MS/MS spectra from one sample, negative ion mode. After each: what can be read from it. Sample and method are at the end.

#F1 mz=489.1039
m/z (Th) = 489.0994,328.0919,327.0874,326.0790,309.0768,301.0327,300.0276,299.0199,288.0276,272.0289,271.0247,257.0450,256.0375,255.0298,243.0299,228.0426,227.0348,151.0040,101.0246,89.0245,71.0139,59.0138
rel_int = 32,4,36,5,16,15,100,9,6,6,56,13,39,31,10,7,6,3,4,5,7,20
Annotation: Tentatively CC(=O)OC1C(C)OC(Oc2c(-c3ccc(O)c(O)c3)oc3cc(O)cc(O)c3c2=O)C(O)C1O or a related isomer (C23H22O12, [M-H]-). Class: Flavonoids. CE 27.5.
Fragment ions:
  m/z 59.0138 C2H3O2-
  m/z 71.0139 C3H3O2-
  m/z 89.0245 C3H5O3-
  m/z 101.0246 C4H5O3-
  m/z 227.0348 C13H7O4-
  m/z 243.0299 C13H7O5-
  m/z 256.0375 C14H8O5-•
  m/z 257.0450 C14H9O5-
  m/z 300.0276 C15H8O7-•
  m/z 309.0768 C18H13O5-
  m/z 327.0874 C18H15O6-
  m/z 489.0994 C23H21O12- (precursor)

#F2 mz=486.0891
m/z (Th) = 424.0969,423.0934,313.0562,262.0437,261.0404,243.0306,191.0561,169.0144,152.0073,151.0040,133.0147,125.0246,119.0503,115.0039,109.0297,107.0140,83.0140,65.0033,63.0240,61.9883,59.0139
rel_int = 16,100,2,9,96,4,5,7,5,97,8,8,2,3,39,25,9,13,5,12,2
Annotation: Low-mass fragments fit 125.0246 C6H5O3-, 109.0297 C6H5O2-, 83.0140 C4H3O2-. CE 27.5.

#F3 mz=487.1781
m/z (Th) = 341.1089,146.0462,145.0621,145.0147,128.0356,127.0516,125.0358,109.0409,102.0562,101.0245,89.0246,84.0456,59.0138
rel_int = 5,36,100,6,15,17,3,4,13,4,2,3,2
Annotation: Low-mass fragments fit 146.0462 C5H8NO4-, 145.0621 C5H9N2O3-, 145.0147 C5H5O5-, 128.0356 C5H6NO3-, 127.0516 C5H7N2O2-, 102.0562 C4H8NO2-. CE 27.5.

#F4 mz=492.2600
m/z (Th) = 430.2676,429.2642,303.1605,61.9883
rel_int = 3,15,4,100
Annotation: Ion formula probably C26H38NO8-. CE 27.5.
Fragment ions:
  m/z 303.1605 C18H23O4-

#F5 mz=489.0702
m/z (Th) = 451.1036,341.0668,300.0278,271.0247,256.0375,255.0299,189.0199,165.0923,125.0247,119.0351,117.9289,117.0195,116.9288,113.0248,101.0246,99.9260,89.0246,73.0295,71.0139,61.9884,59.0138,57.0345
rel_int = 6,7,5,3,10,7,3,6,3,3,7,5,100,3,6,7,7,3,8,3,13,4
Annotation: Low-mass fragments fit 117.0195 C4H5O4-, 101.0246 C4H5O3-, 89.0246 C3H5O3-, 71.0139 C3H3O2-, 59.0138 C2H3O2-. CE 27.5.

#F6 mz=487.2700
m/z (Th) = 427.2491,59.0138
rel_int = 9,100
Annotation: C28H39O7-; most likely C28H40O7 as [M-H]-. No structure assigned. CE 27.5.
Fragment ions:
  m/z 59.0138 C2H3O2-
  m/z 427.2491 C26H35O5-

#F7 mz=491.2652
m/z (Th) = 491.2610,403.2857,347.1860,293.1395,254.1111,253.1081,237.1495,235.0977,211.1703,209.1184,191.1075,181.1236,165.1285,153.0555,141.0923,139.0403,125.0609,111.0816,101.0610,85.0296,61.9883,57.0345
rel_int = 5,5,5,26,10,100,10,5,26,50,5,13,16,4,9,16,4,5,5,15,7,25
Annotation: C27H39O8-; most likely C27H40O8 as [M-H]-. No structure assigned. CE 27.5.
Fragment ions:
  m/z 57.0345 C3H5O-
  m/z 85.0296 C4H5O2-
  m/z 101.0610 C5H9O2-
  m/z 111.0816 C7H11O-
  m/z 139.0403 C7H7O3-
  m/z 141.0923 C8H13O2-
  m/z 165.1285 C11H17O-
  m/z 181.1236 C11H17O2-
  m/z 191.1075 C12H15O2-
  m/z 209.1184 C12H17O3-
  m/z 211.1703 C13H23O2-
  m/z 235.0977 C13H15O4-
  m/z 237.1495 C14H21O3-
  m/z 253.1081 C13H17O5-
  m/z 293.1395 C16H21O5-
  m/z 347.1860 C20H27O5-
  m/z 403.2857 C25H39O4-
  m/z 491.2610 C27H39O8- (precursor)

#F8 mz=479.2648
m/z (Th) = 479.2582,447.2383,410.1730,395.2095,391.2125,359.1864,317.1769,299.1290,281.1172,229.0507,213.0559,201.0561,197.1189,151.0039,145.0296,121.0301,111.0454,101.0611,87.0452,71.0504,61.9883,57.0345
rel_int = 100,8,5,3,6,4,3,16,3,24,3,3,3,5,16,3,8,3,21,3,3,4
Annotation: Formula candidates: C26H39O8- 0.85. Under C26H39O8-: peaks explained: 447.2383 C25H35O7-, 395.2095 C21H31O7-, 391.2125 C22H31O6-, 359.1864 C21H27O5-, 317.1769 C19H25O4-, 229.0507 C13H9O4-, 213.0559 C13H9O3-, 201.0561 C12H9O3-, 197.1189 C11H17O3-, 145.0296 C9H5O2-, 121.0301 C7H5O2-, 111.0454 C6H7O2-, 101.0611 C5H9O2-, 87.0452 C4H7O2-, 71.0504 C4H7O-, 57.0345 C3H5O-. Neutral losses: CH4O to 447.2383. CE 27.5.

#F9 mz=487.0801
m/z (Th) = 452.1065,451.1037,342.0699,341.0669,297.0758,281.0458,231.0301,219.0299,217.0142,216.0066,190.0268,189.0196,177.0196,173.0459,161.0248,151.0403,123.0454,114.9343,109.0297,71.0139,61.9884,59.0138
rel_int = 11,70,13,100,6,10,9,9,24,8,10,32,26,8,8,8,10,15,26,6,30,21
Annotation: Neutral losses: HCl to 451.1037. Low-mass fragments fit 173.0459 C7H9O5-, 123.0454 C7H7O2-, 109.0297 C6H5O2-, 71.0139 C3H3O2-, 59.0138 C2H3O2-. CE 27.5.

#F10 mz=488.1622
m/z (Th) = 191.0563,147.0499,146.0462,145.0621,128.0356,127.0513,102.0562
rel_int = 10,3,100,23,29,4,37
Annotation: Formula candidates: C18H26N5O11- 0.13. Low-mass fragments fit 146.0462 C5H8NO4-, 145.0621 C5H9N2O3-, 128.0356 C5H6NO3-, 102.0562 C4H8NO2-. CE 27.5.

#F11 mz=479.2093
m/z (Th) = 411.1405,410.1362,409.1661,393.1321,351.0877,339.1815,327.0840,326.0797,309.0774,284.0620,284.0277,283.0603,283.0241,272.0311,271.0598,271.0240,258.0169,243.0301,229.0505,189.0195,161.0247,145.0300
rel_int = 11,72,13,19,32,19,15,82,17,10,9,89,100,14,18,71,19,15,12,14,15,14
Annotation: Unknown. CE 27.5.

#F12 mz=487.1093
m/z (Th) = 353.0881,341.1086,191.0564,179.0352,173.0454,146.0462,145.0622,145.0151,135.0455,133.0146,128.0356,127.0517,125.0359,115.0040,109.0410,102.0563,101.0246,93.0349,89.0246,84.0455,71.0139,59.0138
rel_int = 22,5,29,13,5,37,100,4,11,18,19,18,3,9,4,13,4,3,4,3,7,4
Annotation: Low-mass fragments fit 146.0462 C5H8NO4-, 145.0622 C5H9N2O3-, 128.0356 C5H6NO3-, 127.0517 C5H7N2O2-, 115.0040 C4H3O4-, 102.0563 C4H8NO2-, 71.0139 C3H3O2-. CE 27.5.

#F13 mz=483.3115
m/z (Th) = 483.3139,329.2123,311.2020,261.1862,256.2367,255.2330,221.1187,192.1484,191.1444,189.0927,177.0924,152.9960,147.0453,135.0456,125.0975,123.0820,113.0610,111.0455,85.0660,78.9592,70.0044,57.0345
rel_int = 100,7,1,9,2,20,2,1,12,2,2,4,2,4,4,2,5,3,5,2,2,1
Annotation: Ion formula probably C30H43O5-. CE 27.5.
Fragment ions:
  m/z 57.0345 C3H5O-
  m/z 85.0660 C5H9O-
  m/z 111.0455 C6H7O2-
  m/z 113.0610 C6H9O2-
  m/z 123.0820 C8H11O-
  m/z 125.0975 C8H13O-
  m/z 135.0456 C8H7O2-
  m/z 147.0453 C9H7O2-
  m/z 177.0924 C11H13O2-
  m/z 189.0927 C12H13O2-
  m/z 191.1444 C13H19O-
  m/z 221.1187 C13H17O3-
  m/z 255.2330 C16H31O2-
  m/z 261.1862 C17H25O2-
  m/z 311.2020 C21H27O2-
  m/z 329.2123 C21H29O3-
  m/z 483.3139 C30H43O5- (precursor)

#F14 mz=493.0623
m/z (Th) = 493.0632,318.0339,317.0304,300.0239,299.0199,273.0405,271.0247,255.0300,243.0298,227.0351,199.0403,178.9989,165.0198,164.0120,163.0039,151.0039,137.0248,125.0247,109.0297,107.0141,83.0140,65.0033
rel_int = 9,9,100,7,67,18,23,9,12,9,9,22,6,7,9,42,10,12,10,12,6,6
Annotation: Tentatively Myricetin 3-glucuronide, O=C(O)C1OC(Oc2c(-c3cc(O)c(O)c(O)c3)oc3cc(O)cc(O)c3c2=O)C(O)C(O)C1O or a related isomer (C21H18O14, [M-H]-). Class: Flavonoids. CE 27.5.
Fragment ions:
  m/z 65.0033 C4HO-
  m/z 83.0140 C4H3O2-
  m/z 109.0297 C6H5O2-
  m/z 125.0247 C6H5O3-
  m/z 137.0248 C7H5O3-
  m/z 165.0198 C8H5O4-
  m/z 199.0403 C12H7O3-
  m/z 227.0351 C13H7O4-
  m/z 243.0298 C13H7O5-
  m/z 273.0405 C14H9O6-
  m/z 317.0304 C15H9O8-
  m/z 493.0632 C21H17O14- (precursor)

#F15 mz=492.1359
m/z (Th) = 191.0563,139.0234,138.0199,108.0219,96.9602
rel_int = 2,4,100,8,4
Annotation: Ion formula probably C19H26NO14-. CE 27.5.
Possible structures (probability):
  0.27 O=[N+]([O-])c1ccc(OC2OC(COC3OCC(O)C(O)C3O)C(O)C(O)C2O)cc1 as [M+CH3COO]-
  0.16 CC1OC(OC2C(Oc3ccc([N+](=O)[O-])cc3)OC(CO)C(O)C2O)C(O)C(O)C1O as [M+HCOO]-
  0.06 O=[N+]([O-])c1ccc(OC2OC(CO)C(O)C(O)C2OC2OCC(O)C(O)C2O)cc1 as [M+CH3COO]- (in silico)
  0.51 not listed
Fragment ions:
  m/z 138.0199 C6H4NO3-

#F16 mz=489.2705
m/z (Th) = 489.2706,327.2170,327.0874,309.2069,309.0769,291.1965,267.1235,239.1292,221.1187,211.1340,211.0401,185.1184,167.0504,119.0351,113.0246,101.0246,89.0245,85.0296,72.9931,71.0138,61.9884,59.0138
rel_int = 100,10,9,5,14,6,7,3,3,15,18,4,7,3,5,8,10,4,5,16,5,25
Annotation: Ion formula probably C24H41O10-. CE 27.5.
Fragment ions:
  m/z 59.0138 C2H3O2-
  m/z 71.0138 C3H3O2-
  m/z 72.9931 C2HO3-
  m/z 85.0296 C4H5O2-
  m/z 89.0245 C3H5O3-
  m/z 101.0246 C4H5O3-
  m/z 113.0246 C5H5O3-
  m/z 119.0351 C4H7O4-
  m/z 167.0504 C12H7O-
  m/z 185.1184 C10H17O3-
  m/z 211.0401 C13H7O3-
  m/z 211.1340 C12H19O3-
  m/z 221.1187 C13H17O3-
  m/z 239.1292 C13H19O4-
  m/z 267.1235 C14H19O5-
  m/z 291.1965 C18H27O3-
  m/z 309.2069 C18H29O4-
  m/z 327.2170 C18H31O5-
  m/z 489.2706 C24H41O10- (precursor)

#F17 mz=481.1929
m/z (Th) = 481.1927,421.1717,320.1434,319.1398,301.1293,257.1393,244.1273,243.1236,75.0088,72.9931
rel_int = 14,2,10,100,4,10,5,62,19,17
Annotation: C20H33O13-; most likely C20H34O13 as [M-H]-. No structure assigned. CE 27.5.
Fragment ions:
  m/z 72.9931 C2HO3-
  m/z 75.0088 C2H3O3-
  m/z 243.1236 C12H19O5-
  m/z 257.1393 C13H21O5-
  m/z 301.1293 C14H21O7-
  m/z 319.1398 C14H23O8-
  m/z 481.1927 C20H33O13- (precursor)

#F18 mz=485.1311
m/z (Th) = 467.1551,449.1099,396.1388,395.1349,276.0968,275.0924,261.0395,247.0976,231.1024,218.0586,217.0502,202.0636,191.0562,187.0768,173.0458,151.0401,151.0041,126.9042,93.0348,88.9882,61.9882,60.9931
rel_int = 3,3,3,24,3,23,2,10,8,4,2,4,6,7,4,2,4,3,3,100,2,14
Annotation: Formula candidates: C21H25O13- 0.63. If right, neutral C21H26O13, [M-H]-. Under C21H25O13-: main product ions: 395.1349 C19H23O9-, 275.0924 C15H15O5-, 247.0976 C14H15O4-, 231.1024 C14H15O3-, 191.0562 C7H11O6-, 187.0768 C12H11O2-, 88.9882 C2HO4-, 60.9931 CHO3-. CE 27.5.

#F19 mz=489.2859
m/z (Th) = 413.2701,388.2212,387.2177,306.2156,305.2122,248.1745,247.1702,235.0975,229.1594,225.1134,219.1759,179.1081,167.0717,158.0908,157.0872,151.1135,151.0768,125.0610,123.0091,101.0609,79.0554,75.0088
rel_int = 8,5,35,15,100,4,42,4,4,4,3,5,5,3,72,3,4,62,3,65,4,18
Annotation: Ion formula probably C28H41O7-. CE 27.5.
Fragment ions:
  m/z 75.0088 C2H3O3-
  m/z 101.0609 C5H9O2-
  m/z 125.0610 C7H9O2-
  m/z 151.0768 C9H11O2-
  m/z 157.0872 C8H13O3-
  m/z 167.0717 C9H11O3-
  m/z 179.1081 C11H15O2-
  m/z 229.1594 C16H21O-
  m/z 247.1702 C16H23O2-
  m/z 305.2122 C19H29O3-
  m/z 387.2177 C23H31O5-
  m/z 413.2701 C26H37O4-

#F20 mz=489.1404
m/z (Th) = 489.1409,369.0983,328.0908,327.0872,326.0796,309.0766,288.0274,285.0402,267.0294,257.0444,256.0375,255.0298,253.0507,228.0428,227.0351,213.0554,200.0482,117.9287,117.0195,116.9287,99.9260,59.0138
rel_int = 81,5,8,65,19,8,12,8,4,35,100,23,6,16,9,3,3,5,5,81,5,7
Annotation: C24H25O11-; most likely C24H26O11 as [M-H]-. No structure assigned. Class: Benzopyrans. CE 27.5.
Fragment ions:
  m/z 59.0138 C2H3O2-
  m/z 117.0195 C4H5O4-
  m/z 227.0351 C13H7O4-
  m/z 228.0428 C13H8O4-•
  m/z 253.0507 C15H9O4-
  m/z 256.0375 C14H8O5-•
  m/z 285.0402 C15H9O6-
  m/z 288.0274 C14H8O7-•
  m/z 309.0766 C18H13O5-
  m/z 326.0796 C18H14O6-•
  m/z 327.0872 C18H15O6-
  m/z 369.0983 C20H17O7-
  m/z 489.1409 C24H25O11- (precursor)

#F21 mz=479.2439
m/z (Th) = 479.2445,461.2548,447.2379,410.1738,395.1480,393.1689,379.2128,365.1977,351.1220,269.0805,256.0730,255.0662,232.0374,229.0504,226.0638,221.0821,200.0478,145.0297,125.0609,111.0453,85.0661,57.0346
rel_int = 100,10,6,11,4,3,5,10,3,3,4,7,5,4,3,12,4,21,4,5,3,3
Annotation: Low-mass fragments fit 125.0609 C7H9O2-, 111.0453 C6H7O2-, 85.0661 C5H9O-, 57.0346 C3H5O-. CE 27.5.

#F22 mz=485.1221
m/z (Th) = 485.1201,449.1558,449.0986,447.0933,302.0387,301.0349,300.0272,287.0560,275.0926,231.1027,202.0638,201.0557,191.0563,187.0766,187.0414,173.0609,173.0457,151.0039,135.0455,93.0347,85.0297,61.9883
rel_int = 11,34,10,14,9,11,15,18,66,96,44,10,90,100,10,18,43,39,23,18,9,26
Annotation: Ion formula probably C22H26ClO10-. CE 27.5.
Fragment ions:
  m/z 85.0297 C4H5O2-
  m/z 93.0347 C6H5O-
  m/z 135.0455 C8H7O2-
  m/z 173.0457 C7H9O5-
  m/z 173.0609 C11H9O2-
  m/z 187.0766 C12H11O2-
  m/z 191.0563 C7H11O6-
  m/z 201.0557 C12H9O3-
  m/z 202.0638 C12H10O3-•
  m/z 231.1027 C14H15O3-
  m/z 275.0926 C15H15O5-
  m/z 287.0560 C15H11O6-
  m/z 485.1201 C22H26ClO10- (precursor)

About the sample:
Study organism: Hypericum longistylum
Instrument: Q Exactive
Study: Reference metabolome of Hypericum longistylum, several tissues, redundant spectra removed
